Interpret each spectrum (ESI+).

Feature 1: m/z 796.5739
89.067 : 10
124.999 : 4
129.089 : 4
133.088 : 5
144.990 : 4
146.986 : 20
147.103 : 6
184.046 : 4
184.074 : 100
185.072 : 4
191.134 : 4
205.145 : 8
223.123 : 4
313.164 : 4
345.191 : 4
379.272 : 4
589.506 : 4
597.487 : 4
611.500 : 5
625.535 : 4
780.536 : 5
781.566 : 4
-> Tentative composition C45H83NO8P+. Retention time: 8.9 min.
Peak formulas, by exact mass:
625.535 C38H74O4P+ (C7H9NO4 lost)
205.145 C10H21O4+
184.074 C5H15NO4P+
147.103 C7H15O3+
144.990 CH6O6P+

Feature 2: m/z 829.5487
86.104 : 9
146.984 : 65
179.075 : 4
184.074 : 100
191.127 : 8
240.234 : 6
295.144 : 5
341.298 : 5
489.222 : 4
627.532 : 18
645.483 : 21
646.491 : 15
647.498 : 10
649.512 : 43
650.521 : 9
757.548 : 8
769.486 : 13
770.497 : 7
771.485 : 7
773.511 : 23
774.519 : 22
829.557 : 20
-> Probably PC 40:9, C48H78NO8P, as [M+H]+. What was isolated is the M+1 isotope of that ion. Retention time: 9.7 min.

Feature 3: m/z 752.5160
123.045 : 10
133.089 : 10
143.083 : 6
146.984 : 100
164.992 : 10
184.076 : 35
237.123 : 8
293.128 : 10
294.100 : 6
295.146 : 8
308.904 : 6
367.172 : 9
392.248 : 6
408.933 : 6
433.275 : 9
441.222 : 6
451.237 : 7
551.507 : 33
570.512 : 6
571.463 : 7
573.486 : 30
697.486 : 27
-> Tentative composition C42H75NO8P+. Retention time: 9.9 min.
Peak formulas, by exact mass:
697.486 C39H70O8P+ (C3H5N lost)
573.486 C37H65O4+ (C5H10NO4P lost)
570.512 C34H68NO5+ (C8H7O3P lost)
367.172 C26H23O2+
295.146 C16H24O3P+
184.076 C12H10NO+
146.984 C4H4O4P+
123.045 C7H7O2+

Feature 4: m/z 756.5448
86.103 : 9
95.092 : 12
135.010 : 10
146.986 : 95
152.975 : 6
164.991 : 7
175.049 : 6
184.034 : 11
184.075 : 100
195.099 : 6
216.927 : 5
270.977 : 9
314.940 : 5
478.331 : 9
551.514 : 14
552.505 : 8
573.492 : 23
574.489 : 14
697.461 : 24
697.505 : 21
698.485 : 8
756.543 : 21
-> Probably PC 34:3, C42H78NO8P, as [M+H]+. A better scan would help confirm this. Retention time: 10.7 min.
Peak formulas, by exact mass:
697.505 C39H72NO7P+•
478.331 C24H49NO6P+
184.075 C12H10NO+

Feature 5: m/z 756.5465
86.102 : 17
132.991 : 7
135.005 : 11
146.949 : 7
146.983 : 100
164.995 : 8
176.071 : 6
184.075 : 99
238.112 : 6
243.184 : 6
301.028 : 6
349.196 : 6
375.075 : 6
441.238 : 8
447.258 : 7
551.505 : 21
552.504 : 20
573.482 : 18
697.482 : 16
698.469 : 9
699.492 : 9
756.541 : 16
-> Likely formula C42H78NO8P ([M+H]+, ion C42H79NO8P+). Class: Glycerophospholipids. Retention time: 11.3 min.
Peak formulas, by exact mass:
699.492 C39H72O8P+ (C3H7N lost)
697.482 C39H70O8P+ (C3H9N lost)
551.505 C35H67O4+
349.196 C27H25+
176.071 C10H10NO2+
164.995 C4H6O5P+
146.949 C3O5P+

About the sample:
Organism: Mus musculus
Mass spectrometer: maXis 4G
Run details: material: stomach; extract: methanol-water (7:3); treatment: PLT bile acid gavage
Data set: Bile acids gavage experiment
